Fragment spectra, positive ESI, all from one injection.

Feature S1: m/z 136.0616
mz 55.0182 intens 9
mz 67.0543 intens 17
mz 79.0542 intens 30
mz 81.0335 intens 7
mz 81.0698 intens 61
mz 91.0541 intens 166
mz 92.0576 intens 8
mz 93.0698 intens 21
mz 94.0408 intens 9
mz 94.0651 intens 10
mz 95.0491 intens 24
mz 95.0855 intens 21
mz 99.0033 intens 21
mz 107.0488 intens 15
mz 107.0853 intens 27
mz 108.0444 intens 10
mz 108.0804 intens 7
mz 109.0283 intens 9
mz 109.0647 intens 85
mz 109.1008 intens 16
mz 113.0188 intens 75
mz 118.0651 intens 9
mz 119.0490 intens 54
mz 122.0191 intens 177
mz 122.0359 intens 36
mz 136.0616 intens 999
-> Ion formula probably C5H6N5+. Retention 24 s.

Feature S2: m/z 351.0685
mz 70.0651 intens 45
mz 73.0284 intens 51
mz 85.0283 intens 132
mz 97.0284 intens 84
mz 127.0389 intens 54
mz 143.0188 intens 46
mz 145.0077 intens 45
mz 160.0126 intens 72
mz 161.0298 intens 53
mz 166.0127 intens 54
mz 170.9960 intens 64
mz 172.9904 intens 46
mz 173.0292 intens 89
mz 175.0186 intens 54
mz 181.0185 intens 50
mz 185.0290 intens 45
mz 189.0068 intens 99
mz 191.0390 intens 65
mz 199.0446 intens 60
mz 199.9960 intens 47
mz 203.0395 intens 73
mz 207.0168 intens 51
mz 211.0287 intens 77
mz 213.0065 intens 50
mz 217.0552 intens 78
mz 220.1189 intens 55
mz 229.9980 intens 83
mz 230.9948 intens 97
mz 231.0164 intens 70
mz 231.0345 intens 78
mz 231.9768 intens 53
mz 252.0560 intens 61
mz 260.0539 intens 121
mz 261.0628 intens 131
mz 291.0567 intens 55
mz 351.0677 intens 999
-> Likely calcium adduct ion: CaC14H19N2O4S+. Estimated probability 0.54. Retention 18 s.

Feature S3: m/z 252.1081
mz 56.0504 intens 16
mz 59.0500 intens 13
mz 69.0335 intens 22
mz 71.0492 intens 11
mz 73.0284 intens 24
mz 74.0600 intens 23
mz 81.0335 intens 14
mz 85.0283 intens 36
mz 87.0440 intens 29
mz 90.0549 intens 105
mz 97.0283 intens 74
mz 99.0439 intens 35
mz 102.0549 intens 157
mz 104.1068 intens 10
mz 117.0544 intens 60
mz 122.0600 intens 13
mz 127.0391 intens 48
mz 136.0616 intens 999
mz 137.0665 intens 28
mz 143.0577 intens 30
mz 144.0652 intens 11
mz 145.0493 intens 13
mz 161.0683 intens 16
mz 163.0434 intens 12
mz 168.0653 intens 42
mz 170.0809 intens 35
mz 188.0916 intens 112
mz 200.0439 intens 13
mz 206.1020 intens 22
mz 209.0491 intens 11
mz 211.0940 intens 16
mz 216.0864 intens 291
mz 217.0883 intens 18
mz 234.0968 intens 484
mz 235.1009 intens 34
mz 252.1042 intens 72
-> Ion formula probably C9H18NO7+. This ion alone may not settle the call. Estimated probability 0.88. Retention 20 s.
Annotated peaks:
90.0549 = C3H8NO2+
97.0283 = C5H5O2+
102.0549 = C4H8NO2+
117.0544 = C5H9O3+
127.0391 = C6H7O3+
168.0653 = C8H10NO3+ (loss of CH8O4)
188.0916 = C8H14NO4+ (loss of CH2O2 + H2O)
216.0864 = C9H14NO5+ (loss of 2 H2O)
234.0968 = C9H16NO6+ (loss of H2O)

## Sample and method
Mass spectrometer: Q Exactive
Sample: method: C18 positive ESI Q Exactive Plus; run type: blank
Study: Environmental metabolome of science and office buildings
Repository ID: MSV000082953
